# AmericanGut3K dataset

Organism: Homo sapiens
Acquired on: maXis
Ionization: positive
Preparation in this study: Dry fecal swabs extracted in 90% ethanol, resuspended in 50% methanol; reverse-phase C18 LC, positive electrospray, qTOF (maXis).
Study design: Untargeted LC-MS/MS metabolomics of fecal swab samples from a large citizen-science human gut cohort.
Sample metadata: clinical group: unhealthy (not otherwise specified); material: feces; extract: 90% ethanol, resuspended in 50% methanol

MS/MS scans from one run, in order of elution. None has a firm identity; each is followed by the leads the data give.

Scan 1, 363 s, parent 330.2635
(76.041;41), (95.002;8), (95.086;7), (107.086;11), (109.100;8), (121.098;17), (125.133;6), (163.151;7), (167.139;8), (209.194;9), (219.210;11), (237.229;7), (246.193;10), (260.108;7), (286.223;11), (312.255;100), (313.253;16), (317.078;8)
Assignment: The ion is C18H36NO4+.

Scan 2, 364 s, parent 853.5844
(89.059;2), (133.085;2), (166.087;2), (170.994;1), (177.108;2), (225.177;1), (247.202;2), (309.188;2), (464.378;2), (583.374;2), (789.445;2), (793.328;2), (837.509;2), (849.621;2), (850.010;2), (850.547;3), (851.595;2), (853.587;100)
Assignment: Ion formula probably C42H86NaO15+. Another ion of the same compound would help confirm this.

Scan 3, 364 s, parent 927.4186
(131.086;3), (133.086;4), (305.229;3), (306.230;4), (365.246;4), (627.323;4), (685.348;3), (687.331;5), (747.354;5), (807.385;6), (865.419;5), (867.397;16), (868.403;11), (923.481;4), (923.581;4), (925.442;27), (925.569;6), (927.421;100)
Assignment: Ion formula probably C43H68NaO20+. Estimated probability 0.57.
Assigned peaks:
m/z 627.323 C28H51O15+
m/z 685.348 C27H57O19+
m/z 687.331 C35H52NaO12+
m/z 747.354 C37H56NaO14+
m/z 865.419 C42H66NaO17+ (loss of CH2O3)
m/z 867.397 C41H64NaO18+ (loss of C2H4O2)
m/z 927.421 C43H68NaO20+ precursor

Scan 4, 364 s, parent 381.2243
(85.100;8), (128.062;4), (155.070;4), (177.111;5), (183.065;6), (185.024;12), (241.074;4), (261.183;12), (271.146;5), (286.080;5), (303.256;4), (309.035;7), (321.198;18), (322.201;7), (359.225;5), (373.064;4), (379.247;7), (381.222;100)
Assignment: Ion formula probably C19H34NaO6+. A better scan would help confirm this.

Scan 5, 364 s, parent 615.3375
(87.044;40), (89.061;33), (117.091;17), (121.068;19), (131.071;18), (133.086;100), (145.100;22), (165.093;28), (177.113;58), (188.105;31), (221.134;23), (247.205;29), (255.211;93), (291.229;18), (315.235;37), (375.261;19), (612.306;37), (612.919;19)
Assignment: Ion formula probably C31H51O12+. A better scan would help confirm this.

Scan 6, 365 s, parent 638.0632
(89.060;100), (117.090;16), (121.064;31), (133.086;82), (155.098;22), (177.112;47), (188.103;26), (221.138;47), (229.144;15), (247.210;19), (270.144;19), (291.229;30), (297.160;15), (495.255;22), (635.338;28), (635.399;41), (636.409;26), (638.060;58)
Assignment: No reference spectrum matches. No confident formula. By mass alone: 89.060 C4H9O2+.

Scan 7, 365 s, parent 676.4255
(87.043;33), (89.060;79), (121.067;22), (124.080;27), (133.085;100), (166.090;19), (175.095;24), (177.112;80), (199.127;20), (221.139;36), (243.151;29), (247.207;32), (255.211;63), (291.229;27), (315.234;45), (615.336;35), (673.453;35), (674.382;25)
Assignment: C34H62NO12+; most likely C34H58O12 as [M+NH4]+. No structure assigned.

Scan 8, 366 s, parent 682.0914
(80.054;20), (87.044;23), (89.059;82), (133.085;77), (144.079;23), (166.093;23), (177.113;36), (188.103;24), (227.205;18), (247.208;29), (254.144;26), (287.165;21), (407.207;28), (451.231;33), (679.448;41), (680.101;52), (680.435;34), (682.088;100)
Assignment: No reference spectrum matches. No confident formula. By mass alone: 89.059 C4H9O2+, 87.044 C4H7O2+.
